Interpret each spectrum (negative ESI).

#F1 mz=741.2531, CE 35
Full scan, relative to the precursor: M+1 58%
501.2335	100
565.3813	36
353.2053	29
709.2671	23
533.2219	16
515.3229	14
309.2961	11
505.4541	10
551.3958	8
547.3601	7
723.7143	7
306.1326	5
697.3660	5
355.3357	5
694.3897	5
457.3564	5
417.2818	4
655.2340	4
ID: Ion formula probably C38H41N6O6S2-. A better scan would help confirm this. It comes off at 81.3 min.

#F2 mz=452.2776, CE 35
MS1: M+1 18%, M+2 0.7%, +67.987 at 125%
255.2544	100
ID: Ion formula probably C21H43NO7P-. A better scan would help confirm this. It comes off at 84.1 min.

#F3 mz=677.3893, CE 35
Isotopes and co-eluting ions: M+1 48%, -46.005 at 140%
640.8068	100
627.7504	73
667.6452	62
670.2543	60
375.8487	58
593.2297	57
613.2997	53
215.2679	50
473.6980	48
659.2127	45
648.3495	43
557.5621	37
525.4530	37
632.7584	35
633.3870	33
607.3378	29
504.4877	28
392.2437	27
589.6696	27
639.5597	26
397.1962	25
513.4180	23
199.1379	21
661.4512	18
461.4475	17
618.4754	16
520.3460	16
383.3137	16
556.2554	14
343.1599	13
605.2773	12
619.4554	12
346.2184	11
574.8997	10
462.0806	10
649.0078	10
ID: Ion formula probably C37H57O11-. Much of the strong signal is not assigned to this ion. It comes off at 80.5 min.

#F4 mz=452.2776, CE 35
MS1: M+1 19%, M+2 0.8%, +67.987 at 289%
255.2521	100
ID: Ion formula probably C21H43NO7P-. A better scan would help confirm this. It comes off at 84.1 min.

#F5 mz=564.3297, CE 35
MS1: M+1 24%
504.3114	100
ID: Ion formula probably C27H51NO9P-. This ion alone may not settle the call. It comes off at 82.6 min.
Peak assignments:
m/z 504.3114 C25H47NO7P- loss of C2H4O2

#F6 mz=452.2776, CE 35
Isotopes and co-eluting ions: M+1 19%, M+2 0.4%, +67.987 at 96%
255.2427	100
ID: Ion formula probably C21H43NO7P-. A better scan would help confirm this. It comes off at 84.2 min.

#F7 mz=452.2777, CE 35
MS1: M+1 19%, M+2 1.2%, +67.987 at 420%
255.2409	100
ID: Ion formula probably C21H43NO7P-. A better scan would help confirm this. It comes off at 84.0 min.

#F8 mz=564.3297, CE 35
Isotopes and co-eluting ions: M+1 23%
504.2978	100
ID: Ion formula probably C27H51NO9P-. This ion alone may not settle the call. Much of the strong signal is not assigned to this ion. It comes off at 83.4 min.

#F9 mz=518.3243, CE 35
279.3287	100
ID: Ion formula probably C26H49NO7P-. A better scan would help confirm this. Much of the strong signal is not assigned to this ion. The spectrum may be mixed. It comes off at 83.6 min.

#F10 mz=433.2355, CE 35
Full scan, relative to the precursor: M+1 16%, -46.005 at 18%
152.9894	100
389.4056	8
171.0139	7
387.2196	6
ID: Ion formula probably C21H38O7P-. It comes off at 83.9 min.

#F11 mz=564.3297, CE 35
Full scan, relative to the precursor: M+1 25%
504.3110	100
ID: A weak lead: LPC 18:2, C26H50NO7P, [M+HCOO]-. This ion alone may not settle the call. It comes off at 83.3 min.
Peak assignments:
m/z 504.3110 C25H47NO7P- loss of C2H4O2

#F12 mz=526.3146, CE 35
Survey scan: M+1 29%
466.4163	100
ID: Ion formula probably C24H49NO9P-. A better scan would help confirm this. Much of the strong signal is not assigned to this ion. It comes off at 84.0 min.

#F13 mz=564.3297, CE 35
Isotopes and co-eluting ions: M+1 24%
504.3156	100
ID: Ion formula probably C27H51NO9P-. This ion alone may not settle the call. It comes off at 82.6 min.

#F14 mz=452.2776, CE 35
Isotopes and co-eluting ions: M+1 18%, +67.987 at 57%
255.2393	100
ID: Ion formula probably C21H43NO7P-. It comes off at 84.2 min.

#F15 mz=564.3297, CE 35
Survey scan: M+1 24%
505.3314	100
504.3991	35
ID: Ion formula probably C27H51NO9P-. It comes off at 83.1 min.
Peak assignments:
m/z 505.3314 C26H50O7P- loss of CHNO2

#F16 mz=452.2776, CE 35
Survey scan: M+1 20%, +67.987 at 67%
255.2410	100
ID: Ion formula probably C21H43NO7P-. It comes off at 84.2 min.

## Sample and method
Listed for the study as a whole: Petroselinum crispum, blank sample
MS platform: LTQ-FT (Thermo Fisher Scientific)
This injection: cultivar: Paramount; tissue: root; organism: Petroselinum crispum; treatment: cultivation shelf grown
Data set: LC-MS analysis of parsley
Accession: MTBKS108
